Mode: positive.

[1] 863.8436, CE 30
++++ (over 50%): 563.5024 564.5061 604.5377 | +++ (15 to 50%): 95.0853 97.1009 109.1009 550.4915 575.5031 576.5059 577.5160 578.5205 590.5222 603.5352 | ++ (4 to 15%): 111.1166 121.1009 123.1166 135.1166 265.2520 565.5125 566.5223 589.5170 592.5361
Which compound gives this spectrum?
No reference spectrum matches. No formula scored well. Low-mass fragments fit 135.1166 C10H15+, 123.1166 C9H15+, 121.1009 C9H13+, 111.1166 C8H15+, 109.1009 C8H13+, 97.1009 C7H13+, 95.0853 C7H11+. tR 1262 s.

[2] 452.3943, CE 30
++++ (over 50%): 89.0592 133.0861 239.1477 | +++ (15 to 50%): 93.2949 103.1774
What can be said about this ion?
[M+NH4]+ of C24H50O6; probably CCCCCCCCCCCCCCOCCOCCOCCOCCOCCO or a near isomer. Likely class: Organooxygen compounds. tR 1262 s.
Possible structures for C24H50O6 [M+NH4]+ (probability): CCCCCCCCCCCCCCOCCOCCOCCOCCOCCO: 74%; something else: 26%
Assigned peaks: 239.1477 C10H23O6+

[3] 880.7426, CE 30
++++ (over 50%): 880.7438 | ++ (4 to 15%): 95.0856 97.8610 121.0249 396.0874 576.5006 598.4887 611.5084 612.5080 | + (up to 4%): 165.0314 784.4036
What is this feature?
Tentative composition C55H100NaO6+. The selected precursor is its M+1 isotope peak. The spectrum may be mixed. tR 1262 s.

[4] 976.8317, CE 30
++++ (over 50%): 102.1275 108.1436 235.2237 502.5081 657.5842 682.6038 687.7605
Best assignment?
Tentative composition C63H110NO6+. tR 1262 s.
Assigned peaks: 682.6038 C49H78O+•; 657.5842 C46H75NO+•

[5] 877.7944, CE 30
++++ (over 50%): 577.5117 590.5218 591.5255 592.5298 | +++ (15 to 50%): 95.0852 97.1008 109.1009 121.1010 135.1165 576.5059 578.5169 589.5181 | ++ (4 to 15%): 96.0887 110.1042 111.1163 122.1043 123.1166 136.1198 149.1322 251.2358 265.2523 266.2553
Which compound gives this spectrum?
Ion formula C54H105N2O6+; adduct and structure open. Another ion of the same compound would help confirm this. tR 1263 s.
Assigned peaks: 592.5298 C37H70NO4+; 589.5181 C38H69O4+; 265.2523 C18H33O+; 251.2358 C17H31O+; 149.1322 C11H17+; 135.1165 C10H15+; 123.1166 C9H15+; 121.1010 C9H13+; 111.1163 C8H15+; 109.1009 C8H13+; 97.1008 C7H13+; 95.0852 C7H11+

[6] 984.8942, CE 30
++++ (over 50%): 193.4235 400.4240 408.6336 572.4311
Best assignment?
Tentative composition C63H118NO6+. A better scan would help confirm this. Some main peaks are unassigned, so the spectrum may be mixed. tR 1263 s.

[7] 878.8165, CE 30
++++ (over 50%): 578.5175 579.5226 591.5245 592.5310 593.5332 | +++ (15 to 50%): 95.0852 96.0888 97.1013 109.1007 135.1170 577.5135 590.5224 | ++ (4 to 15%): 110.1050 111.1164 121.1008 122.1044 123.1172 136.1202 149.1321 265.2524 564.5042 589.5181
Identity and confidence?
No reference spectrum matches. No formula scored well. Low-mass fragments fit 149.1321 C11H17+, 135.1170 C10H15+, 121.1008 C9H13+, 111.1164 C8H15+, 109.1007 C8H13+, 97.1013 C7H13+, 95.0852 C7H11+. The spectrum may be mixed. tR 1263 s.

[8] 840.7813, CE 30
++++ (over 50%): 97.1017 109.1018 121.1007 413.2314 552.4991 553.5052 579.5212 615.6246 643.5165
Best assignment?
Tentative composition C52H104NO6+. The selected precursor is its M+2 isotope peak. tR 1263 s.

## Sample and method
Sample origin: Caenorhabditis elegans
Mass spectrometer: Thermo Orbitrap ID-X Tribrid
Time: day 1 adult
Method: positive mode lipidomics, C18
Genotype: wild type
Material: whole worms (day 1 adults)
Medium: NGM plates with OP50, 51 mM NaCl
Sample: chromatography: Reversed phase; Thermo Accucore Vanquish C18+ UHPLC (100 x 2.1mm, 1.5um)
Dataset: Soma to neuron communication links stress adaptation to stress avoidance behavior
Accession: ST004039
